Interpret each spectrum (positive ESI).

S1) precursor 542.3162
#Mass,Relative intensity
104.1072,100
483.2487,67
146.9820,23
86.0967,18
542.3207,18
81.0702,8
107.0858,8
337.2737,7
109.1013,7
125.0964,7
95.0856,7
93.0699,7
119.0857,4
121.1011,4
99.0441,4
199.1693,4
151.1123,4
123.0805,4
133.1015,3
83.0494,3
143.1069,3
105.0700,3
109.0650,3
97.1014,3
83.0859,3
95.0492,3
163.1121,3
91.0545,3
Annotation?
Tentative composition C28H48NO7S+. This spectrum alone may not be enough to confirm it. Confidence 0.63. Observed at 336 s.
Peaks:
- 81.0702 = C6H9+
- 86.0967 = C5H12N+
- 93.0699 = C7H9+
- 95.0856 = C7H11+
- 99.0441 = C5H7O2+
- 104.1072 = C5H14NO+
- 107.0858 = C8H11+
- 109.1013 = C8H13+
- 119.0857 = C9H11+
- 151.1123 = C10H15O+
- 199.1693 = C12H23O2+
- 337.2737 = C21H37O3+
- 542.3207 = C28H48NO7S+ (precursor)

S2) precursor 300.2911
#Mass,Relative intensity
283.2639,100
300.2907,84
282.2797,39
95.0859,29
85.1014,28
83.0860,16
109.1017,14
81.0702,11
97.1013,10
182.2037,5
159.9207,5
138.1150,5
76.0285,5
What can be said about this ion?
[M+H]+ of C18H37NO2; probably Palmitoylethanolamide, CCCCCCCCCCCCCCCC(=O)NCCO or a near isomer. Class: Organonitrogen compounds. Confidence 0.76. Observed at 404 s.
Ranked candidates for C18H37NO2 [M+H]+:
- Palmitoylethanolamide, CCCCCCCCCCCCCCCC(=O)NCCO: 0.76
- 2-aminoethyl hexadecanoate, CCCCCCCCCCCCCCCC(=O)OCCN: 0.04
- none of these: 0.20
Peaks:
- 81.0702 = C6H9+
- 83.0860 = C6H11+
- 85.1014 = C6H13+
- 95.0859 = C7H11+
- 97.1013 = C7H13+
- 109.1017 = C8H13+
- 282.2797 = C18H36NO+
- 283.2639 = C18H35O2+
- 300.2907 = C18H38NO2+ (precursor)

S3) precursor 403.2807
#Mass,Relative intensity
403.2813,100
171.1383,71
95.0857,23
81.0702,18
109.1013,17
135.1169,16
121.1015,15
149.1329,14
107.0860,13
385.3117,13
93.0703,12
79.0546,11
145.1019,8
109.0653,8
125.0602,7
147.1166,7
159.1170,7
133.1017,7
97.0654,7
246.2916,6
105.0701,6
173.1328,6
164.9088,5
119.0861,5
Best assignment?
Low-mass fragments fit 173.1328 C13H17+, 171.1383 C10H19O2+, 159.1170 C12H15+, 149.1329 C11H17+, 147.1166 C11H15+, 145.1019 C11H13+, 135.1169 C10H15+, 125.0602 C7H9O2+, 119.0861 C9H11+, 109.1013 C8H13+, 109.0653 C7H9O+, 107.0860 C8H11+, 105.0701 C8H9+, 97.0654 C6H9O+, 95.0857 C7H11+, 93.0703 C7H9+, 81.0702 C6H9+, 79.0546 C6H7+. Observed at 444 s.

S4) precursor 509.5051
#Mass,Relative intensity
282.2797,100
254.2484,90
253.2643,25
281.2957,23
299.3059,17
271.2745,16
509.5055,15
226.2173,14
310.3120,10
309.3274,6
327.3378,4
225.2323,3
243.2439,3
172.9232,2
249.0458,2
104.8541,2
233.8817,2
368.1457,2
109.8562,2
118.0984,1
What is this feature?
[M+H]+ of C32H64N2O2; probably N-[2-(tetradecanoylamino)ethyl]hexadecanamide, CCCCCCCCCCCCCCCC(=O)NCCNC(=O)CCCCCCCCCCCCC or a near isomer. Confidence 0.78. Observed at 570 s.
Ranked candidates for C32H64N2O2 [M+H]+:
- N-[2-(tetradecanoylamino)ethyl]hexadecanamide, CCCCCCCCCCCCCCCC(=O)NCCNC(=O)CCCCCCCCCCCCC: 0.78
- none of these: 0.22
Peaks:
- 226.2173 = C14H28NO+
- 253.2643 = C16H33N2+
- 254.2484 = C16H32NO+
- 271.2745 = C16H35N2O+
- 281.2957 = C18H37N2+
- 282.2797 = C18H36NO+
- 299.3059 = C18H39N2O+
- 309.3274 = C20H41N2+
- 310.3120 = C20H40NO+
- 509.5055 = C32H65N2O2+ (precursor)

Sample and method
Organism listed for the study: Homo sapiens
Mass spectrometer: Q Exactive
Setting: house
Material: surface swab
Extract: ethanol
Dataset: Homechem LCMS data
Tags: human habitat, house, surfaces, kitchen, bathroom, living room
